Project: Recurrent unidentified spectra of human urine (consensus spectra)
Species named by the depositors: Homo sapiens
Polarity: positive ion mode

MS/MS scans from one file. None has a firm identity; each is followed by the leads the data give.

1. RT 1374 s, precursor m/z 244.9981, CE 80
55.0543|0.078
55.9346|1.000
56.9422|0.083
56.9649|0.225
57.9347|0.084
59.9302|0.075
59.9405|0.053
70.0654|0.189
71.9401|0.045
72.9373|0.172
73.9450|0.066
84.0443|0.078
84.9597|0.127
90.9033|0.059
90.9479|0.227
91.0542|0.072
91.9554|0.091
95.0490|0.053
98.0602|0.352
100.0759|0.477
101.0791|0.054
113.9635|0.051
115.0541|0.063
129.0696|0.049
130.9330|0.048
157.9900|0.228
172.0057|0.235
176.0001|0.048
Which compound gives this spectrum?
Likely iron adduct ion: FeC7H11NO5+. Estimated probability 0.70.

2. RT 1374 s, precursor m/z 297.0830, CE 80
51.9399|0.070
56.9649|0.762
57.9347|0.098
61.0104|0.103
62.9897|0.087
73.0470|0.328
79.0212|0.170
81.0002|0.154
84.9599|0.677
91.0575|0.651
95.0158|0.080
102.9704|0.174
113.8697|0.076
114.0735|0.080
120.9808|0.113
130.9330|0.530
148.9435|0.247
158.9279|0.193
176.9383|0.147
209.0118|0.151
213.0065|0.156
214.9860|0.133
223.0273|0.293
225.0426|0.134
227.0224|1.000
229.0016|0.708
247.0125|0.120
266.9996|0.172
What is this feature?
No formula scored well. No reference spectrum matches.

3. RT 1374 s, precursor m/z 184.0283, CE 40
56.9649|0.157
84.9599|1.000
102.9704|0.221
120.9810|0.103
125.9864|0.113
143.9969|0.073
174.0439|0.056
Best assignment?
Reads as inorganic or metal-containing ion. Estimated probability 0.80.

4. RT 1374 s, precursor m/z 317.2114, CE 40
80.9478|0.091
83.0491|0.083 <C5H7O+>
84.9596|0.182
95.0855|0.126 <C7H11+>
102.9701|0.089
107.0492|0.103 <C7H7O+>
107.0851|0.107 <C8H11+>
109.1012|0.098 <C8H13+>
135.1168|0.079 <C10H15+>
145.1013|0.074 <C11H13+>
147.1171|0.068 <C11H15+>
149.0963|1.000 <C10H13O+>
155.0699|0.147 <C8H11O3+>
159.1166|0.091 <C12H15+>
163.0277|0.079
163.1115|0.188 <C11H15O+>
178.2268|0.093
178.8958|0.085
192.0329|0.075
192.9107|0.080
195.9088|0.065
196.9065|0.161
210.0435|0.136
214.9168|0.084
248.9002|0.071
253.1950|0.066 <C19H25+ (loss of CH2O2 + H2O)>
271.2057|0.139 <C19H27O+ (loss of CH2O2)>
317.2108|0.236 <C20H29O3+ precursor>
Identity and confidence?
Ion C20H29O3+, likely [M+H]+ of C20H28O3; structure open. Estimated probability 0.80.

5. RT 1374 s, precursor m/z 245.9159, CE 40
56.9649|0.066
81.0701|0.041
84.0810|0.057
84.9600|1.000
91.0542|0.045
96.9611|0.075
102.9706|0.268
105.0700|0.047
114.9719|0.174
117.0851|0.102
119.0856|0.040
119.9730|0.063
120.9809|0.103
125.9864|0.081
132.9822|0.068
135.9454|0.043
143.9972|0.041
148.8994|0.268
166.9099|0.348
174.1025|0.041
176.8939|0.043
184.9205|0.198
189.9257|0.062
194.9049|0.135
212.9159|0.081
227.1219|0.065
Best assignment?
Ion formula probably C6H3Cl2NNaO2S+.

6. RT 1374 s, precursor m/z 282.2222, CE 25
89.0601|0.015
133.0862|0.006
134.0968|0.021 <C9H12N+>
211.1361|0.015 <C15H17N+•>
282.2222|1.000 <C20H28N+ precursor>
Annotation?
Ion C20H28N+, likely [M+H]+ of C20H27N; structure open. Estimated probability 0.85.
Candidates for C20H27N [M+H]+, with the chance of each: DBDPA, CC(C)(C)c1ccc(Nc2ccc(C(C)(C)C)cc2)cc1, p=0.30; none of these, p=0.70

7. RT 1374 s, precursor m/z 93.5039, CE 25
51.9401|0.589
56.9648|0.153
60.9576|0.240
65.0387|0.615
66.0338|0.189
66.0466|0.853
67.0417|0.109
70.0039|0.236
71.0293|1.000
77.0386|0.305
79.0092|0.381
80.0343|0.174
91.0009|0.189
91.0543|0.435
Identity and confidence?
No formula scored well. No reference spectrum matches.

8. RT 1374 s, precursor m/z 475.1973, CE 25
109.1007|0.087 <C8H13+>
127.1113|0.253 <C8H15O+>
167.1039|0.089 <C8H16NaO2+>
220.9722|0.128 <C4H6NaO7S+>
249.1094|1.000 <C12H18NaO4+>
250.1128|0.086
265.1042|0.048 <C12H18NaO5+>
329.0663|0.388 <C12H18NaO7S+>
347.0771|0.081 <C12H20NaO8S+>
Which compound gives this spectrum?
Ion formula probably C20H36NaO9S+. Estimated probability 0.76.

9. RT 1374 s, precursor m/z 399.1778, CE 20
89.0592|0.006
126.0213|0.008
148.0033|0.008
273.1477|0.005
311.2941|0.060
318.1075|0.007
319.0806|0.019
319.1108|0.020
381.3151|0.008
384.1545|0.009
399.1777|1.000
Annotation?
Ion formula C21H28NaO6+; adduct and structure open. A better scan would help confirm this.

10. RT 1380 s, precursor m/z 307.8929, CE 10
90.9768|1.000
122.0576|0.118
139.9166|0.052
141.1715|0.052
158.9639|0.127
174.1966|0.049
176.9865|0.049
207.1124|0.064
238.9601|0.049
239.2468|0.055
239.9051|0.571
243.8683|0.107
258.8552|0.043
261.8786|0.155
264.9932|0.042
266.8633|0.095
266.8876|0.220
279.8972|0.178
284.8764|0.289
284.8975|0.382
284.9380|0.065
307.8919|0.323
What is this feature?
Reads as inorganic or metal-containing ion. Estimated probability 0.80.

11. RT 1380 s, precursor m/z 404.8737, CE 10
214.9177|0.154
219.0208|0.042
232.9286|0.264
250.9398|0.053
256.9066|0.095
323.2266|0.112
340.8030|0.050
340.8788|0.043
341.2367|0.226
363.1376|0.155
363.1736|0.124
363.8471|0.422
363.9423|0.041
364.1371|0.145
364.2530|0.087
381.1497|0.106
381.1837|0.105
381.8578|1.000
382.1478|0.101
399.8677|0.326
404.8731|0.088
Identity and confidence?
Reads as inorganic or metal-containing ion. Estimated probability 0.80.

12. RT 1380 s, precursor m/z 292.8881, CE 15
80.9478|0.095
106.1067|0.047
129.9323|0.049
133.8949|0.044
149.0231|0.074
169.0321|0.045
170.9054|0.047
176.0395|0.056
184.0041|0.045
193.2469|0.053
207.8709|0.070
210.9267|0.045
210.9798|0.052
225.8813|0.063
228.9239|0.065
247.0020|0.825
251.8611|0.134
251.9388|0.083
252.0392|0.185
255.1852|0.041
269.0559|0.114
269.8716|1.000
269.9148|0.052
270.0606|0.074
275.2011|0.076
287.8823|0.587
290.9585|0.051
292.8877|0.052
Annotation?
Reads as inorganic or metal-containing ion. Estimated probability 0.80.

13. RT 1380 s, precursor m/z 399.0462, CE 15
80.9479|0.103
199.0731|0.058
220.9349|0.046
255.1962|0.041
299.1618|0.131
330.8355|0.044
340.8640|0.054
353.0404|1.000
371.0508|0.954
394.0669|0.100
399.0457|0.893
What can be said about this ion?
Precursor loses CO to 371.0508, CH2O2 to 353.0404. Tentative formulas, best first: C9H21O13P2+ 0.23. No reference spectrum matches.

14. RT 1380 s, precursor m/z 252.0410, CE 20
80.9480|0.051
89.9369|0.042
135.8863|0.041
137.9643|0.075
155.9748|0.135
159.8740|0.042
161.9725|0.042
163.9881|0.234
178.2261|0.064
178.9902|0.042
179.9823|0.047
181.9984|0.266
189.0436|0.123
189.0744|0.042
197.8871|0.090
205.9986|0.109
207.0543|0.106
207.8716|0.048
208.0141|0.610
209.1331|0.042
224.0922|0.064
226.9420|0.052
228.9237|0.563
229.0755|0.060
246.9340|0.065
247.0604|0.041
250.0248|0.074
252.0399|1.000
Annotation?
Likely iron adduct ion: FeC6H16N2O5+. Estimated probability 0.69.

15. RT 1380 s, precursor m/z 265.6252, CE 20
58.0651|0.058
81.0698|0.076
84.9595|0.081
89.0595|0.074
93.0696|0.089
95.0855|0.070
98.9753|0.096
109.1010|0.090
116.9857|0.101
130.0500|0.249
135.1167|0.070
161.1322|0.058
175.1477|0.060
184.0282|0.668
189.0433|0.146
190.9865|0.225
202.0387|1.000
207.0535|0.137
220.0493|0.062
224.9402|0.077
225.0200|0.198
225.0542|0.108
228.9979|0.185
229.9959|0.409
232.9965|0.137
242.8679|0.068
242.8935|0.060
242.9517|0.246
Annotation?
Small ions: 58.0651 C3H8N+. No formula scored well. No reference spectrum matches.
